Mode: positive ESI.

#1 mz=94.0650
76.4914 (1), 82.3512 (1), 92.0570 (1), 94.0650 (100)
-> Best ion formula, uncertain: C6H8N+. May be an in-source fragment. Retention 19.8 min. Energy setting: 40.

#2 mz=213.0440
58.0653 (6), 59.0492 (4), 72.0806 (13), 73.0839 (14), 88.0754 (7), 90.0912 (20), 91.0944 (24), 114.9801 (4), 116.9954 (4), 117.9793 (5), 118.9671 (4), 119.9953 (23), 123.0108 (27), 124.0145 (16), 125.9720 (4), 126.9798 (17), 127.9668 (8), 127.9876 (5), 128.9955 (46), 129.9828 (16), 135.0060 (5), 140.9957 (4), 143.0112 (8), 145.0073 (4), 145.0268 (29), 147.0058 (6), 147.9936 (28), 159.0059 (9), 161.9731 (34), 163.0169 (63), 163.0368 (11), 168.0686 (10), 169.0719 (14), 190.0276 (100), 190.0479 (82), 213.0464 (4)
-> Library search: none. Formula: undetermined. By mass alone: 58.0653 C3H8N+. The spectrum may be mixed. Retention 19.8 min. Energy setting: 40.

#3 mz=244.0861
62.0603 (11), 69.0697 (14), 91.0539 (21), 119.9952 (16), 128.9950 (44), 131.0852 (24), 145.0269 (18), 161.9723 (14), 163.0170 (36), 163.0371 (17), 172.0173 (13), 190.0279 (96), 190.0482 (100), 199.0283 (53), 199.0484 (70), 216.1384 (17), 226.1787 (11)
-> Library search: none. Formula: undetermined. Losses from the precursor: C2H7N to 199.0283. By mass alone: 91.0539 C7H7+, 69.0697 C5H9+, 62.0603 C2H8NO+. The spectrum may be mixed. Retention 19.9 min. Energy setting: 40.

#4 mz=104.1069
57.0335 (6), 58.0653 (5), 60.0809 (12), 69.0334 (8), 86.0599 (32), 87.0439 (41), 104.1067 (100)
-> Ion formula C5H14NO+; adduct and structure open. May be an in-source fragment. The spectrum may be mixed. Retention 19.9 min. Energy setting: 40.

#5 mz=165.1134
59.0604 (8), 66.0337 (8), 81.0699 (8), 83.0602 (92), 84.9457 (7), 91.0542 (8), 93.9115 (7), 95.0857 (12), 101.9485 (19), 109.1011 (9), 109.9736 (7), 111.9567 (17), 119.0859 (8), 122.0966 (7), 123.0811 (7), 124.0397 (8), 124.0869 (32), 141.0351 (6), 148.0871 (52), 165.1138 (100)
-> Ion formula C8H13N4+; adduct and structure open. A better scan would help confirm this. Retention 20.0 min. Energy setting: 40.
Peak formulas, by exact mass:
  m/z 59.0604 C2H7N2+
  m/z 66.0337 C4H4N+ (loss of C4H9N3)
  m/z 81.0699 C6H9+ (loss of C2H4N4)
  m/z 83.0602 C4H7N2+ (loss of C4H6N2)
  m/z 124.0869 C6H10N3+ (loss of C2H3N)
  m/z 148.0871 C8H10N3+ (loss of NH3)
  m/z 165.1138 precursor

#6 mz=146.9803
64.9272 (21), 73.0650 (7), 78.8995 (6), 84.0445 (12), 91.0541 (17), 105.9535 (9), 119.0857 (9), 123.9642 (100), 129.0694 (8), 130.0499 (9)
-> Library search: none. Formula: undetermined. The spectrum may be mixed. Retention 20.0 min. Energy setting: 40.

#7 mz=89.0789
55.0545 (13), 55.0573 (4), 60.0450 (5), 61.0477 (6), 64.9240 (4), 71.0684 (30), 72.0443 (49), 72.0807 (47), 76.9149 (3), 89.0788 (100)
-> Ion formula C4H10NO+; adduct and structure open. The selected precursor is its M+1 isotope peak. The spectrum may be mixed. Retention 20.1 min. Energy setting: 40.

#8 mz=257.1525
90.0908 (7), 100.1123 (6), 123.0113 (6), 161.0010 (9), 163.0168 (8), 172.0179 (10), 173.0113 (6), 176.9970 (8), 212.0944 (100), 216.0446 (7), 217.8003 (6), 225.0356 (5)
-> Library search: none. Formula: undetermined. Losses from the precursor: C2H7N to 212.0944. By mass alone: 100.1123 C6H14N+, 90.0908 C4H12NO+. Retention 20.1 min. Energy setting: 40.

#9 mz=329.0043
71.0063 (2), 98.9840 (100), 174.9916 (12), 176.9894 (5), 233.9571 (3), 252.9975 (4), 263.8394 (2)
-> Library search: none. Formula candidates: C6H11N4O8P2+ (score 0.28, explains 74%). Retention 20.1 min. Energy setting: 40.

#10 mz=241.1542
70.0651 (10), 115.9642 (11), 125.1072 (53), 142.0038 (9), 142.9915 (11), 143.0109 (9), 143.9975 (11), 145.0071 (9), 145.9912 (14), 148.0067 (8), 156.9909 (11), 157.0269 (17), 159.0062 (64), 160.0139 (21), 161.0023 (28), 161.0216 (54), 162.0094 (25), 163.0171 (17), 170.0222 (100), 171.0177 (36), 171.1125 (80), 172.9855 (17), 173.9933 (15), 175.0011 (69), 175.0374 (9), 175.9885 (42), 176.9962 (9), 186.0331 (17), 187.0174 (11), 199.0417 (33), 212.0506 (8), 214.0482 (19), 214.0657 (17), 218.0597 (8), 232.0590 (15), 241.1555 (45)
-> Best ion formula, uncertain: C12H21N2O3+. Much of the strong signal is not assigned to this ion. The spectrum may be mixed. Retention 20.1 min. Energy setting: 40.

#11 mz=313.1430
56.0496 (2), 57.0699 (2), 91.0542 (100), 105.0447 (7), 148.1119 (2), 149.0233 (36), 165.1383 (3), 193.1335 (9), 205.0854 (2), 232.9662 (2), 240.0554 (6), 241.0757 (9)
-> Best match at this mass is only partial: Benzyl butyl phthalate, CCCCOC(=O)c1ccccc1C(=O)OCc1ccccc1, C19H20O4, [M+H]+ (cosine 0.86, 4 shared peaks). Formula: undetermined. By mass alone: 105.0447 C6H5N2+, 91.0542 C7H7+. Retention 20.1 min. Energy setting: 40.

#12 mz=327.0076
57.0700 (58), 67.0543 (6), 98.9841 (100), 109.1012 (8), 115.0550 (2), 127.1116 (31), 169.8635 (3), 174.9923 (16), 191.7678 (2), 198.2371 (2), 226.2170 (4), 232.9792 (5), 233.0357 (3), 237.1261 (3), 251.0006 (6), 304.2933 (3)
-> Best ion formula, uncertain: C9H19Cl3O4P+. The spectrum may be mixed. Retention 20.2 min. Energy setting: 40.
Peak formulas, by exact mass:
  m/z 57.0700 C4H9+
  m/z 67.0543 C5H7+
  m/z 109.1012 C8H13+
  m/z 127.1116 C8H15O+

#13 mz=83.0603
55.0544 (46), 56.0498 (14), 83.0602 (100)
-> C4H7N2+; most likely C4H6N2 as [M+H]+. No structure assigned. Retention 20.2 min. Energy setting: 40.

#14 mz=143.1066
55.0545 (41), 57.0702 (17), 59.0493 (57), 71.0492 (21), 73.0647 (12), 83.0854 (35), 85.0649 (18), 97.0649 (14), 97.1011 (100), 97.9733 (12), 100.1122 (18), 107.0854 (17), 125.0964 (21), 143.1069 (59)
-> C8H15O2+; most likely C8H14O2 as [M+H]+. No structure assigned. Retention 20.3 min. Energy setting: 40.
Peak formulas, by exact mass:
  m/z 55.0545 C4H7+ (loss of C4H8O2)
  m/z 57.0702 C4H9+ (loss of C4H6O2)
  m/z 59.0493 C3H7O+ (loss of C5H8O)
  m/z 71.0492 C4H7O+ (loss of C4H8O)
  m/z 73.0647 C4H9O+ (loss of C4H6O)
  m/z 83.0854 C6H11+ (loss of C2H4O2)
  m/z 85.0649 C5H9O+ (loss of C3H6O)
  m/z 97.0649 C6H9O+ (loss of C2H6O)
  m/z 97.1011 C7H13+ (loss of CH2O2)
  m/z 107.0854 C8H11+ (loss of 2 H2O)
  m/z 125.0964 C8H13O+ (loss of H2O)
  m/z 143.1069 precursor

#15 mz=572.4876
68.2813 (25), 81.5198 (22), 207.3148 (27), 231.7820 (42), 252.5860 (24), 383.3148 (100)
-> Ion formula C33H66NO6+; adduct and structure open. A better scan would help confirm this. Much of the strong signal is not assigned to this ion. Retention 20.3 min. Energy setting: 40.

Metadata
Instrument: Thermo Q Exactive HF-X Orbitrap
Run details: method: data-dependent MS/MS, positive mode; run type: pooled QC; chromatography: HILIC; SeQuant ZIC- pHILIC (150 x 2.1mm,5um); material: Brain
Study: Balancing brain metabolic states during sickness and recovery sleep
